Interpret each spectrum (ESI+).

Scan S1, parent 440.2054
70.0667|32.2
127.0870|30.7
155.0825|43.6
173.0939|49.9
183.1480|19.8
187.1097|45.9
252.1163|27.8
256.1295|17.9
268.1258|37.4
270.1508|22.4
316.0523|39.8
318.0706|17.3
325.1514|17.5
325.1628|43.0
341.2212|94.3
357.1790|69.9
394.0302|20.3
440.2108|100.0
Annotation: By mass alone: 70.0667 C4H8N+. Commonly read as 70.0667 (proline immonium), though other structures fit. Retention 11.6 min.

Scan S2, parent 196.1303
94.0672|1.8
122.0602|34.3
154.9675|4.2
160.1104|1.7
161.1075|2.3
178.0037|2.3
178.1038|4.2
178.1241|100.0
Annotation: Composition C11H18NO2+; not identified further. This scan alone may not settle the call. Retention 11.6 min.
Peak formulas, by exact mass: m/z 122.0602 C7H8NO+ (C4H10O lost); m/z 178.1241 C11H16NO+ (H2O lost)

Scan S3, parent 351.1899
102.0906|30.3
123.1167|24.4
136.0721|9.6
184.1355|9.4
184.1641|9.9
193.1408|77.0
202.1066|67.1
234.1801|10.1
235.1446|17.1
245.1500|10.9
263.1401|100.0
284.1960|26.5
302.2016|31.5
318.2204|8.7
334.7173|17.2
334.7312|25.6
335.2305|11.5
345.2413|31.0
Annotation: Ion formula probably C16H28N2NaO5+. This ion alone may not settle the call. Retention 11.6 min.
Peak formulas, by exact mass: m/z 102.0906 C5H12NO+; m/z 123.1167 C9H15+; m/z 136.0721 C6H11NNaO+; m/z 184.1355 C10H18NO2+

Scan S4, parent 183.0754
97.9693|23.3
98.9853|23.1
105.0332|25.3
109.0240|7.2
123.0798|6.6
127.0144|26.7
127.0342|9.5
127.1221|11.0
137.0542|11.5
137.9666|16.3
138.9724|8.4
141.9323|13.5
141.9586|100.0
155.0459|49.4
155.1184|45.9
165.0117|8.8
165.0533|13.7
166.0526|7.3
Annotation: Losses from the precursor: C2H4 to 155.0459, C4H8 to 127.0144. Retention 11.7 min.

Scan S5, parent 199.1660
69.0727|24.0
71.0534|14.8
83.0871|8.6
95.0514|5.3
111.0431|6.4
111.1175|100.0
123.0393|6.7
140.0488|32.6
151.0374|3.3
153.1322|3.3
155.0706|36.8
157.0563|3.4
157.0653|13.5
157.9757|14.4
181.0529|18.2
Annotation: Composition C12H23O2+; not identified further. This scan alone may not settle the call. Retention 11.7 min.

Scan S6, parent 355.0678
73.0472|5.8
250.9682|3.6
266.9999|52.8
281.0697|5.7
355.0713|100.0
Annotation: Likely siloxane background ion. Retention 11.7 min.

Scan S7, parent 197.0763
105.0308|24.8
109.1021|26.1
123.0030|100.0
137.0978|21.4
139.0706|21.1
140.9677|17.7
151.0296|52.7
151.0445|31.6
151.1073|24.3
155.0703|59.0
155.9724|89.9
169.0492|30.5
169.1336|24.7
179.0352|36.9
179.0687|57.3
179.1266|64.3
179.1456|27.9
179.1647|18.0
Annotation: Losses from the precursor: H2O to 179.0687. By mass alone: 109.1021 C8H13+. Retention 11.7 min.

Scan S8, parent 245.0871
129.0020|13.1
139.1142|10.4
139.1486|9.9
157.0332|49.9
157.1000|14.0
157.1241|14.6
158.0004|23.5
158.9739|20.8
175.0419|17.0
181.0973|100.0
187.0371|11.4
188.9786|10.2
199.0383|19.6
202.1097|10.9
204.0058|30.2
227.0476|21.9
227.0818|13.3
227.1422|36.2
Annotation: Unassigned. Retention 11.7 min.

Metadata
MS platform: TripleTOF 5600
This injection: material: culture medium; run type: medium control; method: TripleTOF 5600+ positive, Phenyl-Hexyl nanoLC; treatment: 1 M NaCl (optimal)
Data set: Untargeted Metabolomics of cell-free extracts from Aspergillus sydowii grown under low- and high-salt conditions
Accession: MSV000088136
